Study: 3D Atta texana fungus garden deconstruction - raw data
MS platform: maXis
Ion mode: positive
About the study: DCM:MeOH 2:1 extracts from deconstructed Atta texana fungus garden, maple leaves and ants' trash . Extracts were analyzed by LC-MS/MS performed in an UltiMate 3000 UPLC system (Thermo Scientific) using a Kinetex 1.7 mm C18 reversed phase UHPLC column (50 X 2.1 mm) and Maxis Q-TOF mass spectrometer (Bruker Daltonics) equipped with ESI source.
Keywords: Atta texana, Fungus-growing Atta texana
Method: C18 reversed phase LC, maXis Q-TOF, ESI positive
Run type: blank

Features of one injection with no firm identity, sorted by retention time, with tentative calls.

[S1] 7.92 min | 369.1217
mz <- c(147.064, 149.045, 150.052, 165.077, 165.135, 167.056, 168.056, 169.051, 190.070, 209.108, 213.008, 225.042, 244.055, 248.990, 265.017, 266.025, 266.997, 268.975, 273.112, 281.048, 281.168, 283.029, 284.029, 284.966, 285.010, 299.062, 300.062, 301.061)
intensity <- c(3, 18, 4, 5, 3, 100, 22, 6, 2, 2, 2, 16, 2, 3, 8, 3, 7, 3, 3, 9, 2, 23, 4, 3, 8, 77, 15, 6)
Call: Likely siloxane background ion. (p = 0.95)

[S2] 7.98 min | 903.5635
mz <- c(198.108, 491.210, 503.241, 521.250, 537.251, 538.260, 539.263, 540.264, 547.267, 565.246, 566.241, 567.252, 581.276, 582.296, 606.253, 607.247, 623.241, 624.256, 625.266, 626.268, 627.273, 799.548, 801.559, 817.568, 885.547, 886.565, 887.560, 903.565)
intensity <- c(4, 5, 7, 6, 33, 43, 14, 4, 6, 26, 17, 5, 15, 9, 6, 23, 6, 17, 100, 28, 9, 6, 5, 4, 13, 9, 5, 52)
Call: [M+H]+ of C55H74N4O7; a weak lead is C=Cc1c(C)c2cc3nc(c4c5nc(cc6[nH]c(cc1[nH]2)c(C)c6CC)C(C)=C5C(=O)OC4(O)C(=O)OC)C(CCC(=O)OCC=C(C)CCCC(C)CCCC(C)CCCC(C)C)C3C or something close to it. (p = 0.58).
Structure candidates for C55H74N4O7 [M+H]+, most likely first: 58% C=Cc1c(C)c2cc3nc(c4c5nc(cc6[nH]c(cc1[nH]2)c(C)c6CC)C(C)=C5C(=O)OC4(O)C(=O)OC)C(CCC(=O)OCC=C(C)CCCC(C)CCCC(C)CCCC(C)C)C3C; 42% other
Peak formulas, by exact mass: 491.210 = C35H27N2O+; 521.250 = C31H37O7+; 537.251 = C32H33N4O4+; 538.260 = C34H36NO5+; 565.246 = C33H33N4O5+; 566.241 = C34H34N2O6+•; 581.276 = C34H37N4O5+; 582.296 = C35H40N3O5+; 624.256 = C35H36N4O7+•; 625.266 = C35H37N4O7+; 801.559 = C53H73N2O4+; 885.547 = C55H73N4O6+; 903.565 = precursor

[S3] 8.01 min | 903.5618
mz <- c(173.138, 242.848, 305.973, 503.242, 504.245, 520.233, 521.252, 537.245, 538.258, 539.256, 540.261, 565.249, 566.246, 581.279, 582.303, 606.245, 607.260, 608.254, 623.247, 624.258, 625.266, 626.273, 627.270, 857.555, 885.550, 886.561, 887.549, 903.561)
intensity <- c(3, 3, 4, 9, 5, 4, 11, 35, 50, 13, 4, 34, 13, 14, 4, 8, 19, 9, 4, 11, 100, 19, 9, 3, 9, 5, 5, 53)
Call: Best ion formula, uncertain: C55H75N4O7+. This scan alone may not settle the call. (p = 0.79).
Structure candidates for C55H74N4O7 [M+H]+, most likely first: 10% C=Cc1c(C)c2cc3nc(c4c5nc(cc6[nH]c(cc1[nH]2)c(C)c6CC)C(C)=C5C(=O)OC4(O)C(=O)OC)C(CCC(=O)OCC=C(C)CCCC(C)CCCC(C)CCCC(C)C)C3C; 5% C=Cc1c(C)c2cc3nc(c4c5nc(cc6[nH]c(cc1[nH]2)c(C)c6CC)C(C)=C5C1(O)OOC41C(=O)OC)C(CCC(=O)OCC=C(C)CCCC(C)CCCC(C)CCCC(C)C)C3C; 85% other
Peak formulas, by exact mass: 537.245 = C29H35N3O7+•; 538.258 = C34H36NO5+; 581.279 = C36H39NO6+•; 623.247 = C35H35N4O7+; 624.258 = C35H36N4O7+•; 625.266 = C35H37N4O7+; 626.273 = C35H38N4O7+•; 885.550 = C55H73N4O6+; 903.561 = precursor

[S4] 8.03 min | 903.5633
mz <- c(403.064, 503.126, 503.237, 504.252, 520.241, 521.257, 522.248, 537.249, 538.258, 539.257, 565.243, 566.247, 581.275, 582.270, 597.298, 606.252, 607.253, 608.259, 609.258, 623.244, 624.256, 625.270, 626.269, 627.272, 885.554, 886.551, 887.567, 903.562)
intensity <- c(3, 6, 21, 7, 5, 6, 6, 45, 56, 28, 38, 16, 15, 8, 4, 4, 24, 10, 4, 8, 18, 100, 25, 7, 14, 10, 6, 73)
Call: Best ion formula, uncertain: C55H75N4O7+. This scan alone may not settle the call. (p = 0.78).
Structure candidates for C55H74N4O7 [M+H]+, most likely first: 10% C=Cc1c(C)c2cc3nc(c4c5nc(cc6[nH]c(cc1[nH]2)c(C)c6CC)C(C)=C5C(=O)OC4(O)C(=O)OC)C(CCC(=O)OCC=C(C)CCCC(C)CCCC(C)CCCC(C)C)C3C; 5% C=Cc1c(C)c2cc3nc(c4c5nc(cc6[nH]c(cc1[nH]2)c(C)c6CC)C(C)=C5C1(O)OOC41C(=O)OC)C(CCC(=O)OCC=C(C)CCCC(C)CCCC(C)CCCC(C)C)C3C; 85% other
Peak formulas, by exact mass: 504.252 = C34H34NO3+; 520.241 = C29H34N3O6+; 522.248 = C30H36NO7+; 537.249 = C32H33N4O4+; 538.258 = C34H36NO5+; 539.257 = C38H35O3+; 565.243 = C33H33N4O5+; 581.275 = C34H37N4O5+; 607.253 = C35H35N4O6+; 624.256 = C35H36N4O7+•; 885.554 = C55H73N4O6+; 903.562 = precursor

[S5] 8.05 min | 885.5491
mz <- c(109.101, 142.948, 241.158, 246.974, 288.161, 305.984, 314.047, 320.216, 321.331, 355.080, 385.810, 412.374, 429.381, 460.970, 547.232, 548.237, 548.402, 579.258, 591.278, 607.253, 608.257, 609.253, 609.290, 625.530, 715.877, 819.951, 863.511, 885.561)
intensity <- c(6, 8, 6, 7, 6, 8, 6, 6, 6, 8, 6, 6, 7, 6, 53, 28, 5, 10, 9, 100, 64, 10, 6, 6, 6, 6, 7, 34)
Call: C55H73N4O6+; most likely C55H72N4O6 as [M+H]+. No structure assigned. Likely class: Tetrapyrroles and derivatives. (p = 0.75).
Structure candidates for C55H72N4O6 [M+H]+, most likely first: 21% Pheophytin-b, C=Cc1c(C)c2cc3nc(c4c5[nH]c(cc6nc(cc1[nH]2)C(C=O)=C6CC)c(C)c5C(=O)C4C(=O)OC)C(CCC(=O)OCC=C(C)CCCC(C)CCCC(C)CCCC(C)C)C3C; 8% C=CC1=C(C)c2cc3[nH]c(c4c5nc(cc6[nH]c(cc1n2)c(C=O)c6CC)C(C)=C5C(=O)C4C(=O)OC)C(CCC(=O)OCC=C(C)CCCC(C)CCCC(C)CCCC(C)C)C3C; 5% C=Cc1c(C=O)c2cc3nc(c4c5[nH]c(cc6nc(cc1[nH]2)C(C)=C6CC)c(C)c5C(=O)C4C(=O)OC)C(CCC(=O)OCC=C(C)CCCC(C)CCCC(C)CCCC(C)C)C3C; 4% CCC1=C(C)c2cc3[nH]c(cc4nc(c5c6[nH]c(cc1n2)c(C)c6C(=O)C=5C(=O)OC)C(CCC(=O)OCC=C(C)CCCC(C)CCCC(C)CCCC(C)C)=C4C)c(C)c3=C(C)O; 4% CCC1=C(C)c2cc3[nH]c(cc4nc(c5c6[nH]c(cc1n2)c(C)c6C(O)=C5C(=O)OC)C(CCC(=O)OCC=C(C)CCCC(C)CCCC(C)CCCC(C)C)=C4C)c(C)c3C(C)=O; 58% other
Peak formulas, by exact mass: 109.101 = C8H13+; 241.158 = C17H21O+; 288.161 = C17H22NO3+; 547.232 = C33H31N4O4+; 548.402 = C38H50N3+; 579.258 = C34H35N4O5+; 607.253 = C35H35N4O6+; 885.561 = precursor

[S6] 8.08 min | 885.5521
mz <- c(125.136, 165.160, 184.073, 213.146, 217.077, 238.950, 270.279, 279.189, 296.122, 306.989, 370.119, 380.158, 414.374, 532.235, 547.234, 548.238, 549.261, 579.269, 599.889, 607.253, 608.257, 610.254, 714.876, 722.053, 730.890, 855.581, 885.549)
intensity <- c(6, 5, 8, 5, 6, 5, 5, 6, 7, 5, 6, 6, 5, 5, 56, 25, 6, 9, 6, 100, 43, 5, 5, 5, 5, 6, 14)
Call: C55H73N4O6+; most likely C55H72N4O6 as [M+H]+. No structure assigned. Likely class: Tetrapyrroles and derivatives. (p = 0.84).
Structure candidates for C55H72N4O6 [M+H]+, most likely first: 30% C=CC1=C(C)C2=NC1=CC1=NC(=C(CC)C1=CO)C=c1[nH]c3c(c1C)C(=O)C(C(=O)OC)C=3C1=NC(=C2)C(C)C1CCC(=O)OCC=C(C)CCCC(C)CCCC(C)CCCC(C)C; 7% C=CC1=C(C)C2=NC1=CC1=NC(=CC3=NC4=C(C5=NC(=C2)C(C)C5CCC(=O)OCC=C(C)CCCC(C)CCCC(C)CCCC(C)C)C(O)(C(=O)OC)C(=O)C4=C3C)C(CC)=C1C; 4% C=CC1=C2C=C3N=C(C=c4[nH]c5c(c4C)C(=O)C(C(=O)OC)C=5C4=NC(=CC(=N2)C1=CO)C(C)C4CCC(=O)OCC=C(C)CCCC(C)CCCC(C)CCCC(C)C)C(CC)=C3C; 59% other
Peak formulas, by exact mass: 270.279 = C17H36NO+; 370.119 = C22H16N3O3+; 414.374 = C28H48NO+; 547.234 = C33H31N4O4+; 549.261 = C36H37O5+; 607.253 = C35H35N4O6+; 885.549 = precursor

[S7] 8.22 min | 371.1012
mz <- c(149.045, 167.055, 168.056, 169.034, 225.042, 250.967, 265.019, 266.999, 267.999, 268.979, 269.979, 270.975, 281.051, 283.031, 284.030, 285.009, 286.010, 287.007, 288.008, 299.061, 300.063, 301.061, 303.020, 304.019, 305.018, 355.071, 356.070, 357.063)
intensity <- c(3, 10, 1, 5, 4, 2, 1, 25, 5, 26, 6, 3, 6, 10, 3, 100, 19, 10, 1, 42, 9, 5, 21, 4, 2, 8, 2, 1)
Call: Likely siloxane background ion. (p = 0.95)

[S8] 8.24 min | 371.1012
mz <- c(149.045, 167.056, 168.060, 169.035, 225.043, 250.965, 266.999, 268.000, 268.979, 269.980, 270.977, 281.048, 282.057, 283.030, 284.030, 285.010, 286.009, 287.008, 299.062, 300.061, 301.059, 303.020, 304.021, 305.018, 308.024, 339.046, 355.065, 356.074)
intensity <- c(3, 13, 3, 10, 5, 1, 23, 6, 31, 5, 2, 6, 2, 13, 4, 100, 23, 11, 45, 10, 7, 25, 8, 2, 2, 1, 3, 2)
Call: Likely siloxane background ion. (p = 0.95)

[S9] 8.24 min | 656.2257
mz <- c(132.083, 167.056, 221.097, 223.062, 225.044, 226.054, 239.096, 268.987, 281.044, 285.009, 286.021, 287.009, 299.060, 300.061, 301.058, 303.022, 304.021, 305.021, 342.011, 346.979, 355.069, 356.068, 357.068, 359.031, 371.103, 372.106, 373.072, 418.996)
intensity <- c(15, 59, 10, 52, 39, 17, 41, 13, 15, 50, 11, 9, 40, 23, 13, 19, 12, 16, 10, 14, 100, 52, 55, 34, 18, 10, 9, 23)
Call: Likely siloxane background ion. This scan alone may not settle the call. (p = 0.93)

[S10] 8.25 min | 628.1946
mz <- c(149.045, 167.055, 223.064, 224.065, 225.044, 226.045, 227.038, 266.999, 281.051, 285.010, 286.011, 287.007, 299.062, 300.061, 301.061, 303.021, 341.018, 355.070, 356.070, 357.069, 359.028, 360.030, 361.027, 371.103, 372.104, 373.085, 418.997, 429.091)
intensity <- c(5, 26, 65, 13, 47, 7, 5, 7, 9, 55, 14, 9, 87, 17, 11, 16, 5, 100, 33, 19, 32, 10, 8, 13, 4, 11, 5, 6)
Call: Likely siloxane background ion. (p = 0.95)

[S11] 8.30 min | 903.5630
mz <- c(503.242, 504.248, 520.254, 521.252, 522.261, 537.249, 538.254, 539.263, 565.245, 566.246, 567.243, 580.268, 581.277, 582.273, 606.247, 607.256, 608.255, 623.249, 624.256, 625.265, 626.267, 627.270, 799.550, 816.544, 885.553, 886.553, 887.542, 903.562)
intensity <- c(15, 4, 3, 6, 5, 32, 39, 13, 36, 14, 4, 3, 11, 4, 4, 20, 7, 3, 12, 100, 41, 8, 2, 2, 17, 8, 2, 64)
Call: Best ion formula, uncertain: C55H75N4O7+. This scan alone may not settle the call. (p = 0.81).
Peak formulas, by exact mass: 537.249 = C32H33N4O4+; 538.254 = C29H36N3O7+; 565.245 = C33H33N4O5+; 581.277 = C34H37N4O5+; 606.247 = C37H36NO7+; 607.256 = C35H35N4O6+; 624.256 = C35H36N4O7+•; 625.265 = C35H37N4O7+; 885.553 = C55H73N4O6+; 903.562 = precursor

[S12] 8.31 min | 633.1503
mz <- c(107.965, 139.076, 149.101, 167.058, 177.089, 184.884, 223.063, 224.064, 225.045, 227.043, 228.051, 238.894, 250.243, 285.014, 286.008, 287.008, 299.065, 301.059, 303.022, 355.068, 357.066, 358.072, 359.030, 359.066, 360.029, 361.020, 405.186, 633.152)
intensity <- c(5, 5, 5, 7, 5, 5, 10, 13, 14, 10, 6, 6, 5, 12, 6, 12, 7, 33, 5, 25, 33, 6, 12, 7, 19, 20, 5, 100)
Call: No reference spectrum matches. No formula scored well.

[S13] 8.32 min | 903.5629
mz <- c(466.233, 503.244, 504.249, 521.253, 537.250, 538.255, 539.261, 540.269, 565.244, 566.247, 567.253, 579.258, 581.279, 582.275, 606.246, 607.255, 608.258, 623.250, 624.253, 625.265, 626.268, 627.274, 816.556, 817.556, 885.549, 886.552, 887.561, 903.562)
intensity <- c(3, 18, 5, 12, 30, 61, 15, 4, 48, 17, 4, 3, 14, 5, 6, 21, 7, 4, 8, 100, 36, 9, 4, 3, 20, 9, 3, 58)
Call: Best ion formula, uncertain: C55H75N4O7+. This scan alone may not settle the call. (p = 0.81).
Peak formulas, by exact mass: 537.250 = C32H33N4O4+; 538.255 = C29H36N3O7+; 565.244 = C33H33N4O5+; 581.279 = C36H39NO6+•; 606.246 = C37H36NO7+; 607.255 = C35H35N4O6+; 625.265 = C35H37N4O7+; 816.556 = C54H74NO5+; 885.549 = C55H73N4O6+; 903.562 = precursor

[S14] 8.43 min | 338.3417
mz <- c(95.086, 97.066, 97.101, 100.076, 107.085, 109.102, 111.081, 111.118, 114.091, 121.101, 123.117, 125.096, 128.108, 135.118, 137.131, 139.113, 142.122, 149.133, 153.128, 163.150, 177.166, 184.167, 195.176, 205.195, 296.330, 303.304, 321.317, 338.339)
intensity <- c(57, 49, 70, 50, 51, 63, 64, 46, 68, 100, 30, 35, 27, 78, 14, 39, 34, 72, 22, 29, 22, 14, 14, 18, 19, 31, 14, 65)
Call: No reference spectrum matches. No formula scored well. Precursor loses H2O + NH3 to 303.304. Small ions: 153.128 C10H17O+, 123.117 C9H15+, 121.101 C9H13+, 114.091 C6H12NO+, 111.081 C7H11O+, 109.102 C8H13+, 107.085 C8H11+, 100.076 C5H10NO+, 97.101 C7H13+, 95.086 C7H11+.

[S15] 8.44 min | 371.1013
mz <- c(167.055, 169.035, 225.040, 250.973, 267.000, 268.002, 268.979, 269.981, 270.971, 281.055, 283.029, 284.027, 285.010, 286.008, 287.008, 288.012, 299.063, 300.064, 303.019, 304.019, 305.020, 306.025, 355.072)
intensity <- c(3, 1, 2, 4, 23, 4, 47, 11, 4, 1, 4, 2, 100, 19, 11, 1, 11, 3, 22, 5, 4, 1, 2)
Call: Likely siloxane background ion. (p = 0.95)
